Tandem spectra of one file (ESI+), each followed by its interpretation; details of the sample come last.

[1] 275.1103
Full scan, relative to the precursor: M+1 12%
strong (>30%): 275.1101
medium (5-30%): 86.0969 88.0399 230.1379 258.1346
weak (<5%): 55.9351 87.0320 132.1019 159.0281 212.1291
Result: Small ions: 88.0399 C3H6NO2+, 86.0969 C5H12N+. Elutes at 4.5 min. Collision energy 40.

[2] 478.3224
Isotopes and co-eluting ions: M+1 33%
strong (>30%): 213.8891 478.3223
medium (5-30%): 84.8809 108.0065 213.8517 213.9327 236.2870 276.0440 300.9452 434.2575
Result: Best ion formula, uncertain: C33H40N3+. Elutes at 4.5 min. Collision energy 40.

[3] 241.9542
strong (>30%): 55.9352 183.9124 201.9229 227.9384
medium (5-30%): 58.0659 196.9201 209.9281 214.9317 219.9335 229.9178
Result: Likely inorganic or metal-containing ion. Elutes at 4.5 min. Collision energy 40.

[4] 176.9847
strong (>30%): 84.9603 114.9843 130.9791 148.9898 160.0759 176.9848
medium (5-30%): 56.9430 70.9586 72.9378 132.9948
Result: Likely inorganic or metal-containing ion. The spectrum may be mixed. Elutes at 4.5 min. Collision energy 40.

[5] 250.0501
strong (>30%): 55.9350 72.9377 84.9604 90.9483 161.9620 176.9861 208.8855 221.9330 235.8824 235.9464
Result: Likely inorganic or metal-containing ion. The spectrum may be mixed. Elutes at 4.5 min. Collision energy 40.

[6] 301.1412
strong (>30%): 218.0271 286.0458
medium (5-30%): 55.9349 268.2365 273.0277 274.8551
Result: Composition C16H22NaO4+; not identified further. Another ion of the same compound would help confirm this. The spectrum may be mixed. Elutes at 4.5 min. Collision energy 40.

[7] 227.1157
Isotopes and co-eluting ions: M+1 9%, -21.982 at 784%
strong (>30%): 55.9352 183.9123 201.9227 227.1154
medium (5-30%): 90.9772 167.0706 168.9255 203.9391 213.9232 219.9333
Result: Composition C12H16N2NaO+; not identified further. Another ion of the same compound would help confirm this. Some main peaks are unassigned, so the spectrum may be mixed. Elutes at 4.5 min. Collision energy 40.

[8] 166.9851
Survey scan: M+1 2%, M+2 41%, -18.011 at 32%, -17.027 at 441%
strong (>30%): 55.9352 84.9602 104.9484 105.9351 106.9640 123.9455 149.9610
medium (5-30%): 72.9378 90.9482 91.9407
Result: Likely inorganic or metal-containing ion. Elutes at 4.5 min. Collision energy 40.

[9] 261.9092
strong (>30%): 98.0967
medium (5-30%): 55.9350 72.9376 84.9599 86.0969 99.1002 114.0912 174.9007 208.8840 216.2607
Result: No confident match or formula. The spectrum may be mixed. Elutes at 4.5 min. Collision energy 40.

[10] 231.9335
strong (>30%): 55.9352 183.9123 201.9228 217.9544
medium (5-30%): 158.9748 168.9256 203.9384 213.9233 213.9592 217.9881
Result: Likely inorganic or metal-containing ion. The spectrum may be mixed. Elutes at 4.5 min. Collision energy 40.

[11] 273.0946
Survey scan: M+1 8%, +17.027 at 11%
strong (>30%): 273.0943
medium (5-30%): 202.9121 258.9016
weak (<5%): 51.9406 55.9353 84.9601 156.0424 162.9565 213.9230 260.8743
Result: Likely inorganic or metal-containing ion. Elutes at 4.5 min. Collision energy 40.

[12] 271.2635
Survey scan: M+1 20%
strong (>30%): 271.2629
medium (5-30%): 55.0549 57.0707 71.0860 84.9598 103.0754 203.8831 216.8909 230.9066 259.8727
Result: Small ions: 71.0860 C5H11+, 57.0707 C4H9+, 55.0549 C4H7+. Elutes at 4.5 min. Collision energy 40.

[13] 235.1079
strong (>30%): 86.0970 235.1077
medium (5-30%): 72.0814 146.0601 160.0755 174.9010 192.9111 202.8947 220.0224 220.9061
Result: Best ion formula, uncertain: C12H15N2O3+. A better scan would help confirm this. The spectrum may be mixed. Elutes at 4.5 min. Collision energy 40.

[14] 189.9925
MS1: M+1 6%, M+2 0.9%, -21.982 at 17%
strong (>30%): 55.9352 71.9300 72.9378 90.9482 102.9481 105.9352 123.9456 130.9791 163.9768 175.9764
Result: Likely inorganic or metal-containing ion. Elutes at 4.5 min. Collision energy 40.

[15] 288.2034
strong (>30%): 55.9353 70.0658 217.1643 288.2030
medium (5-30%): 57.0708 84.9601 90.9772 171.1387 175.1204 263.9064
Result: Best ion formula, uncertain: C12H26N5O3+. A better scan would help confirm this. The spectrum may be mixed. Elutes at 4.5 min. Collision energy 40.

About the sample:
Organism: Triticum aestivum
Instrument: Thermo Q Exactive HF-X Orbitrap
Sample: strain: Zhoumai 22; material: grain; method: positive polarity, C18; extract: 80% methanol; sample source: wheat grains; chromatography: Reversed phase; Thermo Hypersil GOLD C18 (100 x 2.1mm, 1.9um)
Study: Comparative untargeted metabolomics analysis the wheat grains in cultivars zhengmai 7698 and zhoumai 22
